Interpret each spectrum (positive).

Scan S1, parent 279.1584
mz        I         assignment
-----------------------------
109.101   18        C8H13+ loss of C8H10O4
130.019   7
135.116   9         C10H15+ loss of C6H8O4
149.023   100       C8H5O3+ loss of C8H18O
149.133   8         C11H17+ loss of C5H6O4
178.049   8
229.866   8
243.210   11
261.220   18
265.095   7
Best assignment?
C16H23O4+; most likely C16H22O4 as [M+H]+. No structure assigned. Likely class: Benzene and substituted derivatives. (p = 0.92). Observed at 43.0 min.
Possible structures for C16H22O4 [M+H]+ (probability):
- 0.30 Dibutyl phthalate, CCCCOC(=O)c1ccccc1C(=O)OCCCC
- 0.07 Diisobutyl phthalate, CC(C)COC(=O)c1ccccc1C(=O)OCC(C)C
- 0.05 MEHP, CCCCC(CC)COC(=O)c1ccccc1C(=O)O
- 0.58 not listed

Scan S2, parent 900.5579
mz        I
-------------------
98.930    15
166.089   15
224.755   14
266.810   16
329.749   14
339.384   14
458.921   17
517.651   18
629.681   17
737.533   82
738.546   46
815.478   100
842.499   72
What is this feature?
Ion formula C47H83NO13P+; adduct and structure open. Another ion of the same compound would help confirm this. Observed at 43.0 min.

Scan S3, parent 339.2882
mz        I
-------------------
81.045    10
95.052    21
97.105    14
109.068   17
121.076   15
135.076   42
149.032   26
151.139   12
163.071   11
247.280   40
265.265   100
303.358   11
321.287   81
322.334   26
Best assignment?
Ion formula C21H39O3+; adduct and structure open. This scan alone may not settle the call. Much of the strong signal is not assigned to this ion. Observed at 43.4 min.

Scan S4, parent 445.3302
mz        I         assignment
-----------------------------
97.101    8         C7H13+
128.955   5
132.828   4
139.149   13        C10H19+
149.023   100       C8H5O3+
177.090   10
314.354   4
341.019   15
359.027   14
362.384   5
373.142   4
378.026   4
427.398   6
Best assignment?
C28H45O4+; most likely C28H44O4 as [M+H]+. No structure assigned. (p = 0.81). Observed at 43.7 min.
Possible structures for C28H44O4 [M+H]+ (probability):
- 0.11 CCCCCCC=CCCOC(=O)c1ccccc1C(=O)OCCCCCCCCCC (in silico)
- 0.89 not listed

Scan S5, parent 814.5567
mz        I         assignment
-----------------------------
184.073   100       C5H15NO4P+
197.029   5
207.998   11
219.174   37        C15H23O+
220.172   6
291.910   6
372.151   6
378.204   25        C17H33NO6P+
463.892   7
570.653   6
596.365   18
629.552   11        C41H73O4+ loss of C3H8NO6P
Annotation?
Best ion formula, uncertain: C44H81NO10P+. This scan alone may not settle the call. (p = 0.72). Observed at 43.8 min.

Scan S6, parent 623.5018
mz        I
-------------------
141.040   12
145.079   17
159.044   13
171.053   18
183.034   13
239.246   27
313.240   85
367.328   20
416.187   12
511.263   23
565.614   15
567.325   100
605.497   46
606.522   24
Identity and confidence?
Ion formula C41H67O4+; adduct and structure open. This scan alone may not settle the call. Much of the strong signal is not assigned to this ion. Observed at 43.9 min.

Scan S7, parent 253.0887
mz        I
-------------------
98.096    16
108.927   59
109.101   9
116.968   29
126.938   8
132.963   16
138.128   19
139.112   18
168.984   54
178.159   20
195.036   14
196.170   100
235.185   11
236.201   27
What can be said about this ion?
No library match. No confident formula. Small ions: 139.112 C9H15O+, 109.101 C8H13+. Observed at 44.0 min.

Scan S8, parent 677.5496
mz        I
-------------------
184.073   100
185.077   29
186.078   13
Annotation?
Likely inorganic or metal-containing ion. This scan alone may not settle the call. (p = 0.78). Observed at 44.0 min.

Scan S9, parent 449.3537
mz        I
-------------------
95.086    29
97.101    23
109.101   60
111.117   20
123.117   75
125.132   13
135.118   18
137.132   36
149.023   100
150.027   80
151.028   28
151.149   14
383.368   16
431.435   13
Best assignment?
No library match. No confident formula. Small ions: 151.149 C11H19+, 137.132 C10H17+, 135.118 C10H15+, 123.117 C9H15+, 111.117 C8H15+, 109.101 C8H13+, 97.101 C7H13+, 95.086 C7H11+. Observed at 44.3 min.

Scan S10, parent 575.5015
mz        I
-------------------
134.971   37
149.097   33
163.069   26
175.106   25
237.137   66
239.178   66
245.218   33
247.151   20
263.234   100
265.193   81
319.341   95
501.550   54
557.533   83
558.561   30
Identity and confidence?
Best ion formula, uncertain: C37H67O4+. Much of the strong signal is not assigned to this ion. Observed at 44.6 min.

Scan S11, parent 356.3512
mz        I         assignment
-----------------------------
103.076   18        C5H11O2+
104.059   8
155.097   9
211.069   7
286.006   20
320.034   10
326.342   100       C21H44NO+ loss of CH2O
338.344   45
What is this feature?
Ion formula C22H46NO2+; adduct and structure open. This scan alone may not settle the call. (p = 0.97). Observed at 45.0 min.

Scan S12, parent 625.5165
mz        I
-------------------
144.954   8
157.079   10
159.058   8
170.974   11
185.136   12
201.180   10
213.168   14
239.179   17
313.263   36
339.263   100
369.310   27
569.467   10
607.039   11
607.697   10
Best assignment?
Ion formula C41H69O4+; adduct and structure open. This scan alone may not settle the call. Much of the strong signal is not assigned to this ion. Observed at 45.0 min.

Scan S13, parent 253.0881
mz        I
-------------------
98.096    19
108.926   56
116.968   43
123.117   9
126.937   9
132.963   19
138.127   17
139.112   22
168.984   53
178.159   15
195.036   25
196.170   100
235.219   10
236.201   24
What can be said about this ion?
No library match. No confident formula. Small ions: 139.112 C9H15O+, 123.117 C9H15+. Observed at 45.1 min.

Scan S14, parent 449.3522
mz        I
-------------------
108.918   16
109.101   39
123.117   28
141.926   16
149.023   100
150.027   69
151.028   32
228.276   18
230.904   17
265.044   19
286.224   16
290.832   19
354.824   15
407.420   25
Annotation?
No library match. No confident formula. Small ions: 123.117 C9H15+, 109.101 C8H13+. Observed at 45.3 min.

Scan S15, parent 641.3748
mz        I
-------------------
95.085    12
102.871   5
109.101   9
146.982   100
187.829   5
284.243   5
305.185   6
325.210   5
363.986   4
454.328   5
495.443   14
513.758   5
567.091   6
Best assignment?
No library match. No confident formula. Small ions: 109.101 C8H13+, 95.085 C7H11+. Observed at 45.3 min.

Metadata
Source: Homo sapiens
Mass spectrometer: LTQ Orbitrap Velos
Study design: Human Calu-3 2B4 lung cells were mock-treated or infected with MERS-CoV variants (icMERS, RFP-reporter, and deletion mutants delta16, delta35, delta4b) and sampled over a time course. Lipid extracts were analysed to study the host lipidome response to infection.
Time: 12 hours
Method: lipidomics, positive mode
Material: Calu-3 2B4 cells
Treatment: MERS-CoV delta4b mutant infection
Title: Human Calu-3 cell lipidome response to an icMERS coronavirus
